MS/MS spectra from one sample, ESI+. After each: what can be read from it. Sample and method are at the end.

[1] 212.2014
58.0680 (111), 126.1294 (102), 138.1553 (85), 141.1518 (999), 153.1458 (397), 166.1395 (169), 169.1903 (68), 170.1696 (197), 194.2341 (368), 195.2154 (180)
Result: Ion formula probably C13H26NO+. This scan alone may not settle the call. RT = 31.1 min

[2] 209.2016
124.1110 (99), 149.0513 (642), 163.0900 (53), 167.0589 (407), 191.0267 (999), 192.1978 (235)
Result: Ion formula C13H25N2+; adduct and structure open. This scan alone may not settle the call. Some main peaks are unassigned, so the spectrum may be mixed. RT = 30.8 min

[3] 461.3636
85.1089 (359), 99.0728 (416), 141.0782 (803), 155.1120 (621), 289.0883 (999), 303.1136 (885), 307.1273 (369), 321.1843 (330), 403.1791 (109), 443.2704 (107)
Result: Ion formula probably C29H49O4+. This ion alone may not settle the call. Some main peaks are unassigned, so the spectrum may be mixed. RT = 31.0 min

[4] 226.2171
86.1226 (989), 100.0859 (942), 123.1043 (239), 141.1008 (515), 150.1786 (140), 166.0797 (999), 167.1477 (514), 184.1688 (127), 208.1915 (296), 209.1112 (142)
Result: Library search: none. No confident formula. Mass differences fit C3H6 to 184.1688. RT = 31.0 min

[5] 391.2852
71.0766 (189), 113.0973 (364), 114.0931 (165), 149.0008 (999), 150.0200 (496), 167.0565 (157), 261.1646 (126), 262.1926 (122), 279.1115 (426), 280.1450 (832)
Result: Ion formula C24H39O4+; adduct and structure open. This scan alone may not settle the call. Some main peaks are unassigned, so the spectrum may be mixed. RT = 30.4 min

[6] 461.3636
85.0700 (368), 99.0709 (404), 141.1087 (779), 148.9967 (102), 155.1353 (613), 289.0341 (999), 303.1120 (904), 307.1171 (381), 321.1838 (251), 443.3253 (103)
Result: Ion formula probably C29H49O4+. This ion alone may not settle the call. Some main peaks are unassigned, so the spectrum may be mixed. RT = 30.6 min

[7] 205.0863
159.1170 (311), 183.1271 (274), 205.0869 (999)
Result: Ion formula C12H13O3+; adduct and structure open. This scan alone may not settle the call. RT = 30.7 min

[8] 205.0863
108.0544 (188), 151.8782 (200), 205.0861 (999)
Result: Ion formula probably C12H13O3+. This scan alone may not settle the call. RT = 30.9 min

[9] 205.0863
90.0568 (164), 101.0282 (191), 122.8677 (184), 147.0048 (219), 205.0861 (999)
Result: Ion formula probably C12H13O3+. This scan alone may not settle the call. RT = 31.1 min

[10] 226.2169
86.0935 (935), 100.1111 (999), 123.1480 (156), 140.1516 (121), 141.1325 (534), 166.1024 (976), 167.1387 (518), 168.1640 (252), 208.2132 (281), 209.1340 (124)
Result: Ion formula probably C14H28NO+. This scan alone may not settle the call. Some main peaks are unassigned, so the spectrum may be mixed. RT = 31.2 min

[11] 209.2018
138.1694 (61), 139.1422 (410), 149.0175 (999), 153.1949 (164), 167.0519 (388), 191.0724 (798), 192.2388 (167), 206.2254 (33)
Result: Ion formula C13H25N2+; adduct and structure open. This scan alone may not settle the call. Some main peaks are unassigned, so the spectrum may be mixed. RT = 30.9 min

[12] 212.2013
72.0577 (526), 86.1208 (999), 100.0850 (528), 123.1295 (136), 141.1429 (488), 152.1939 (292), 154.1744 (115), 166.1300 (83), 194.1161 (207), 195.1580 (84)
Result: Ion formula probably C13H26NO+. This scan alone may not settle the call. Some main peaks are unassigned, so the spectrum may be mixed. RT = 30.7 min

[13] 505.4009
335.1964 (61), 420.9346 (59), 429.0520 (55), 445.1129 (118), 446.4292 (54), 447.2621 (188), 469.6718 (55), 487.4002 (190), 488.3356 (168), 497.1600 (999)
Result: Ion formula probably C30H53N2O4+. This scan alone may not settle the call. Some main peaks are unassigned, so the spectrum may be mixed. RT = 31.1 min

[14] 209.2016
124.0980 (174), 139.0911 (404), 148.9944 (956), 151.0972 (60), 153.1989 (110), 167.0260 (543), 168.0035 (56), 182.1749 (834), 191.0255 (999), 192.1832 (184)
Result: Ion formula probably C13H25N2+. This scan alone may not settle the call. Some main peaks are unassigned, so the spectrum may be mixed. RT = 31.3 min

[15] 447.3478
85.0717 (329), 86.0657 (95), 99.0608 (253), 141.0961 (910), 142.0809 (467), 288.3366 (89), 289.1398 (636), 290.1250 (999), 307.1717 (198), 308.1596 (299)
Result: Ion formula probably C28H47O4+. This scan alone may not settle the call. Some main peaks are unassigned, so the spectrum may be mixed. RT = 30.9 min

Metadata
Species: Homo sapiens
Instrument: LTQ Velos ETD
Method: lipidomics LC-MS/MS positive mode
Material: cerebrospinal fluid
Clinical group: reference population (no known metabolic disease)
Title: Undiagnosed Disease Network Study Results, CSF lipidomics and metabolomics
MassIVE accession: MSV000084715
